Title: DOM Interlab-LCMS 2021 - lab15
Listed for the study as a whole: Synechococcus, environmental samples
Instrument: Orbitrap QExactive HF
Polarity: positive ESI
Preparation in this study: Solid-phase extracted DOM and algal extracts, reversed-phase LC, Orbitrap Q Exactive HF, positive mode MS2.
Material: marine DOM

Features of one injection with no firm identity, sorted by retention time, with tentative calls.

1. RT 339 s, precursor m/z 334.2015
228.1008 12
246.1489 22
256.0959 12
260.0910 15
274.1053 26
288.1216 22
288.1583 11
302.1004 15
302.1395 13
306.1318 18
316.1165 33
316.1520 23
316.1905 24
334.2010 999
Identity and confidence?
Best ion formula, uncertain: C19H28NO4+. This scan alone may not settle the call.

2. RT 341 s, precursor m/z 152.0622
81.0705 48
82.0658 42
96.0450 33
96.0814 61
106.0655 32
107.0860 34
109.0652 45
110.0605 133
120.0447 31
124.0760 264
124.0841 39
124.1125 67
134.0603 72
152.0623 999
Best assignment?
Formula: undetermined. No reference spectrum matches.

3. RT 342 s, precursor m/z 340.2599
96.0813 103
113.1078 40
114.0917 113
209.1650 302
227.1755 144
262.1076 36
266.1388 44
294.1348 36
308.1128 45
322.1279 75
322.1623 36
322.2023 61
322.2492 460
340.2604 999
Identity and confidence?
Tentatively O=C1CCCCCNC(=O)CCCCCNC(=O)CCCCCN1 or a related isomer (C18H33N3O3, [M+H]+). Class: Lactams.
Annotated peaks: 96.0813 C6H10N+; 113.1078 C6H13N2+; 114.0917 C6H12NO+; 209.1650 C12H21N2O+; 227.1755 C12H23N2O2+; 322.2492 C18H32N3O2+ (H2O lost); 340.2604 C18H34N3O3+ precursor
Chance of each structure: O=C1CCCCCNC(=O)CCCCCNC(=O)CCCCCN1 as [M+H]+: 0.38; 6-[6-(6-aminohexanoylamino)hexanoylamino]hexanoic acid, NCCCCCC(=O)NCCCCCC(=O)NCCCCCC(=O)O as [M+H-H2O]+: 0.03; none of these: 0.59

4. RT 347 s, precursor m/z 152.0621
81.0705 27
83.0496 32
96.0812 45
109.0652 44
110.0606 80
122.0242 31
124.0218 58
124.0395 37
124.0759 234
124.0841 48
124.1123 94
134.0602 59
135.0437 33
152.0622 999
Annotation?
Formula: undetermined. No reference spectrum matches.

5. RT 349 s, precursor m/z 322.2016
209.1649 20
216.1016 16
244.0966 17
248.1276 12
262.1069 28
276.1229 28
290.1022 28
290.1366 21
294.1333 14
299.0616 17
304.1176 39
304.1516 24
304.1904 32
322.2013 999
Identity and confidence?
Best ion formula, uncertain: C18H28NO4+. The call may need more than this one scan.

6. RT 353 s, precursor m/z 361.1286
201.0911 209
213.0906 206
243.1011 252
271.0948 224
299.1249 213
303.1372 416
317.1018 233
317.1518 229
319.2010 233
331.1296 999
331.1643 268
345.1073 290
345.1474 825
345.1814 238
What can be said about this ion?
Ion formula C19H21O7+; adduct and structure open.

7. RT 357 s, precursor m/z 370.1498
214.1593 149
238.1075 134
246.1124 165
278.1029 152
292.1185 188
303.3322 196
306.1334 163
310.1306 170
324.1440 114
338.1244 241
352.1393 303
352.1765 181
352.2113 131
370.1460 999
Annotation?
Best ion formula, uncertain: C17H24NO8+. This scan alone may not settle the call.
Annotated peaks: 214.1593 C15H20N+; 238.1075 C12H16NO4+; 246.1124 C14H16NO3+; 278.1029 C14H16NO5+ (C3H8O3 lost); 292.1185 C15H18NO5+ (C2H6O3 lost); 306.1334 C16H20NO5+ (CH2O2 + H2O lost); 310.1306 C15H20NO6+ (C2H4O2 lost); 324.1440 C16H22NO6+ (CH2O2 lost); 338.1244 C16H20NO7+ (CH4O lost); 352.1393 C17H22NO7+ (H2O lost)

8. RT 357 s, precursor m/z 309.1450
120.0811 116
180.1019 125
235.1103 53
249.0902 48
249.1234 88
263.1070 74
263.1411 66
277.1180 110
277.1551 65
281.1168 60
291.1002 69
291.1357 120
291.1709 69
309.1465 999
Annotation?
C15H21N2O5+; most likely C15H20N2O5 as [M+H]+. No structure assigned.
Annotated peaks: 120.0811 C8H10N+; 180.1019 C10H14NO2+; 249.1234 C13H17N2O3+ (C2H4O2 lost); 263.1411 C14H19N2O3+ (CH2O2 lost); 291.1357 C15H19N2O4+ (H2O lost); 309.1465 C15H21N2O5+ precursor
Chance of each structure for C15H20N2O5 [M+H]+: COC(=O)CC(N)C(=O)NC(Cc1ccccc1)C(=O)OC: 0.19; COC(=O)C(Cc1ccccc1)NC(=O)C(N)C(C)C(=O)O: 0.03; COC(=O)C(Cc1ccccc1)NC(=O)CCC(N)C(=O)O (in silico): 0.03; none of these: 0.75
